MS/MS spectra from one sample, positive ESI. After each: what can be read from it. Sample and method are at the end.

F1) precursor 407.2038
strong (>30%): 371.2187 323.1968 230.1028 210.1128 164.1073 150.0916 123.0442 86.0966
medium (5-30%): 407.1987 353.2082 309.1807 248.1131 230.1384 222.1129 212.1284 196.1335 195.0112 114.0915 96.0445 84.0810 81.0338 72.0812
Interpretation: By mass alone: 164.1073 C10H14NO+, 150.0916 C9H12NO+, 123.0442 C7H7O2+, 114.0915 C6H12NO+, 96.0445 C5H6NO+, 86.0966 C5H12N+, 84.0810 C5H10N+, 81.0338 C5H5O+, 72.0812 C4H10N+. Commonly read as 86.0966 (leucine or isoleucine immonium), though other structures fit. Formula candidates: C17H31N2O9+, score 0.45. RT 469 s.

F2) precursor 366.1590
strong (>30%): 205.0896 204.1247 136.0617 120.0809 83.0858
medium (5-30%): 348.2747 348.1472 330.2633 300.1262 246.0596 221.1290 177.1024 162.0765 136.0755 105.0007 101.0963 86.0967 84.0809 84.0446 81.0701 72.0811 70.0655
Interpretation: By mass alone: 162.0765 C6H12NO4+, 120.0809 C8H10N+, 101.0963 C6H13O+, 86.0967 C5H12N+, 84.0809 C5H10N+, 84.0446 C4H6NO+, 83.0858 C6H11+, 81.0701 C6H9+, 72.0811 C4H10N+, 70.0655 C4H8N+. Commonly read as 120.0809 (phenylalanine immonium), 86.0967 (leucine or isoleucine immonium), 70.0655 (proline immonium), though other structures fit. RT 471 s.

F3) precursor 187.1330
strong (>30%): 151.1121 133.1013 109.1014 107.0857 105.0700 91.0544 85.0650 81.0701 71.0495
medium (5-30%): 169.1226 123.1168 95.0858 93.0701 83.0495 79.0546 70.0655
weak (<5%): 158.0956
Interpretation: Mass differences fit H2O to 169.1226, 2 H2O to 151.1121, 3 H2O to 133.1013, CH2O2 + H2O to 123.1168. By mass alone: 169.1226 C10H17O2+, 123.1168 C9H15+, 109.1014 C8H13+, 95.0858 C7H11+, 85.0650 C5H9O+, 83.0495 C5H7O+, 81.0701 C6H9+, 71.0495 C4H7O+. RT 484 s.

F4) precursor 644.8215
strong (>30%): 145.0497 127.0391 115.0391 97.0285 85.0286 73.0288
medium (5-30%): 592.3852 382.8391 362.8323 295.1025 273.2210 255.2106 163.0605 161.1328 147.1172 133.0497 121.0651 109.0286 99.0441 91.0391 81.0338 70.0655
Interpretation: By mass alone: 163.0605 C6H11O5+, 161.1328 C12H17+, 147.1172 C11H15+, 127.0391 C6H7O3+, 121.0651 C8H9O+, 115.0391 C5H7O3+, 109.0286 C6H5O2+, 99.0441 C5H7O2+, 97.0285 C5H5O2+, 91.0391 C3H7O3+, 85.0286 C4H5O2+, 81.0338 C5H5O+, 73.0288 C3H5O2+, 70.0655 C4H8N+. RT 496 s.

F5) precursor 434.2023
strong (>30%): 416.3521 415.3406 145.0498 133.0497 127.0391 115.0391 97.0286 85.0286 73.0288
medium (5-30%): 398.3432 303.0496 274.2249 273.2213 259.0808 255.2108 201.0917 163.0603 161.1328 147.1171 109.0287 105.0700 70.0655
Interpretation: Likely formula C19H28O10 ([M+NH4]+, ion C19H32NO10+). (p = 1.00). RT 500 s.
Candidates for C19H28O10 [M+NH4]+, with the chance of each: Phenylethyl primeveroside, OC1COC(OCC2OC(OCCc3ccccc3)C(O)C(O)C2O)C(O)C1O: 0.14; something else: 0.86
Peak formulas, by exact mass: 259.0808 = C11H15O7+; 201.0917 = C13H13O2+; 163.0603 = C6H11O5+; 161.1328 = C12H17+; 147.1171 = C11H15+; 145.0498 = C6H9O4+; 133.0497 = C5H9O4+; 127.0391 = C6H7O3+; 115.0391 = C5H7O3+; 109.0287 = C6H5O2+; 105.0700 = C8H9+; 97.0286 = C5H5O2+; 85.0286 = C4H5O2+; 73.0288 = C3H5O2+

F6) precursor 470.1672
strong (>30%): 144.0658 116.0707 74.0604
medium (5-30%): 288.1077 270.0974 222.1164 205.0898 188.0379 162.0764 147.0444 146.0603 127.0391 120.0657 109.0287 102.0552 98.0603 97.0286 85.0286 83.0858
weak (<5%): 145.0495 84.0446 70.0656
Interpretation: Likely formula C21H27NO11 ([M+H]+, ion C21H28NO11+). (p = 0.90). RT 502 s.
Peak formulas, by exact mass: 288.1077 = C12H18NO7+; 270.0974 = C12H16NO6+; 205.0898 = C15H11N+•; 162.0764 = C6H12NO4+; 147.0444 = C9H7O2+; 146.0603 = C9H8NO+; 145.0495 = C6H9O4+; 144.0658 = C6H10NO3+; 127.0391 = C6H7O3+; 120.0657 = C4H10NO3+; 116.0707 = C5H10NO2+; 109.0287 = C6H5O2+; 102.0552 = C4H8NO2+; 98.0603 = C5H8NO+; 97.0286 = C5H5O2+; 85.0286 = C4H5O2+; 84.0446 = C4H6NO+; 83.0858 = C6H11+; 74.0604 = C3H8NO+; 70.0656 = C4H8N+

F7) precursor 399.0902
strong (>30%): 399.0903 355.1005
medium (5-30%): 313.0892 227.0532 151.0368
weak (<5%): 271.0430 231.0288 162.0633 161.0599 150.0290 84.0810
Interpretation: Mass differences fit CO2 to 355.1005, C3H2O3 to 313.0892. By mass alone: 84.0810 C5H10N+. RT 510 s.

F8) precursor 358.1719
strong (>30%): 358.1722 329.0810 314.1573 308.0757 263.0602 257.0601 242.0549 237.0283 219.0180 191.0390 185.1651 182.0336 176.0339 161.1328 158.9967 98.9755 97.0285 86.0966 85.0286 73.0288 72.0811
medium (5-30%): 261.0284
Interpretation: By mass alone: 97.0285 C5H5O2+, 86.0966 C5H12N+, 85.0286 C4H5O2+, 73.0288 C3H5O2+, 72.0811 C4H10N+. Commonly read as 86.0966 (leucine or isoleucine immonium), though other structures fit. RT 514 s.

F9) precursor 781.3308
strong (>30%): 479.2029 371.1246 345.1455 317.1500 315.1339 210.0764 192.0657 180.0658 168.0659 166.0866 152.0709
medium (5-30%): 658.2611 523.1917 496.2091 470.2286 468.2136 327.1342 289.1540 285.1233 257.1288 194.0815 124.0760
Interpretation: By mass alone: 168.0659 C8H10NO3+, 152.0709 C8H10NO2+, 124.0760 C7H10NO+. RT 532 s.

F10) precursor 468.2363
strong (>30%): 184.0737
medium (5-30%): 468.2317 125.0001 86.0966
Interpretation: Tentatively the lipid LPC 12:2;O2 (C20H38NO9P, [M+H]+). (p = 0.76). RT 534 s.
Peak formulas, by exact mass: 468.2317 = C20H39NO9P+ (precursor); 184.0737 = C5H15NO4P+; 125.0001 = C2H6O4P+; 86.0966 = C5H12N+

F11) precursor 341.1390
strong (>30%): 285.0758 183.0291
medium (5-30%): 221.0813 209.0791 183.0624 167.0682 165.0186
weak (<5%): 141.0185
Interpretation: [M+H]+ of C20H20O5; a weak lead is 8-Prenylnaringenin, CC(C)=CCc1c(O)cc(O)c2c1OC(c1ccc(O)cc1)CC2=O or something close to it. (p = 0.57). RT 535 s.
Candidates for C20H20O5 [M+H]+, with the chance of each: 6-Prenylnaringenin, CC(C)=CCc1c(O)cc2c(c1O)C(=O)CC(c1ccc(O)cc1)O2: 0.22; 8-Prenylnaringenin, CC(C)=CCc1c(O)cc(O)c2c1OC(c1ccc(O)cc1)CC2=O: 0.19; something else: 0.59
Peak formulas, by exact mass: 285.0758 = C16H13O5+ (C4H8 lost); 221.0813 = C12H13O4+; 183.0291 = C8H7O5+; 165.0186 = C8H5O4+; 141.0185 = C6H5O4+

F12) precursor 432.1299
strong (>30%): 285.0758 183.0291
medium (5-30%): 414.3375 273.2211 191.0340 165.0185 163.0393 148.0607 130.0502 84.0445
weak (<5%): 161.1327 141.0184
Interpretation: Formula candidates: C21H22NO9+, score 0.79. Assuming C21H22NO9+: assigned ions: 285.0758 C16H13O5+, 191.0340 C10H7O4+, 183.0291 C8H7O5+, 165.0185 C8H5O4+, 163.0393 C9H7O3+, 161.1327 C12H17+, 141.0184 C6H5O4+. RT 541 s.

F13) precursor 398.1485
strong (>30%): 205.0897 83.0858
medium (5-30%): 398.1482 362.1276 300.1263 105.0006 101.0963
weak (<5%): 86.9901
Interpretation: Formula candidates: C15H28NO9S+, score 0.58. If right, neutral C15H27NO9S, [M+H]+. Assuming C15H28NO9S+: peaks explained: 362.1276 C15H24NO7S+, 300.1263 C14H22NO4S+, 205.0897 C9H17O3S+, 105.0006 C3H5O2S+, 101.0963 C6H13O+, 86.9901 C3H3OS+, 83.0858 C6H11+. RT 542 s.

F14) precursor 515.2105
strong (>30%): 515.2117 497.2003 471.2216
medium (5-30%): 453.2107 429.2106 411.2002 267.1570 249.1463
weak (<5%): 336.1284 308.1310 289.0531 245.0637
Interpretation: Likely formula C22H36O12 ([M+Na]+, ion C22H36NaO12+). (p = 0.87). RT 546 s.
Peak formulas, by exact mass: 515.2117 = C22H36NaO12+ (precursor); 497.2003 = C22H34NaO11+ (H2O lost); 471.2216 = C21H36NaO10+ (CO2 lost); 453.2107 = C21H34NaO9+ (CH2O3 lost); 429.2106 = C19H34NaO9+ (C3H2O3 lost); 289.0531 = C9H14NaO9+; 267.1570 = C13H24NaO4+; 249.1463 = C13H22NaO3+; 245.0637 = C8H14NaO7+

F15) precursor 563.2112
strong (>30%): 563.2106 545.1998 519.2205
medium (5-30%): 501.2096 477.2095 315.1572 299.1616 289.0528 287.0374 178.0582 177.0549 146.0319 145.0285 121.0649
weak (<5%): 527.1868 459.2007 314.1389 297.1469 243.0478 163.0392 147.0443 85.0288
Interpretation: Best ion formula, uncertain: C26H36NaO12+. (p = 0.72). RT 564 s.
Peak formulas, by exact mass: 563.2106 = C26H36NaO12+ (precursor); 545.1998 = C26H34NaO11+ (H2O lost); 519.2205 = C25H36NaO10+ (CO2 lost); 501.2096 = C25H34NaO9+ (CH2O3 lost); 477.2095 = C23H34NaO9+ (C3H2O3 lost); 315.1572 = C17H24NaO4+; 299.1616 = C17H24NaO3+; 297.1469 = C17H22NaO3+; 289.0528 = C9H14NaO9+; 287.0374 = C9H12NaO9+; 243.0478 = C8H12NaO7+; 177.0549 = C10H9O3+; 163.0392 = C9H7O3+; 147.0443 = C9H7O2+; 145.0285 = C9H5O2+; 121.0649 = C8H9O+; 85.0288 = C4H5O2+

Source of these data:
Species named by the depositors: Solanum lycopersicum
Mass spectrometer: Q Exactive
This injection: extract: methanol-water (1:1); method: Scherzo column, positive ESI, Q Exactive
Study: Tomato Endophyte Positive Mode
Tags: Tomato, Endophyte
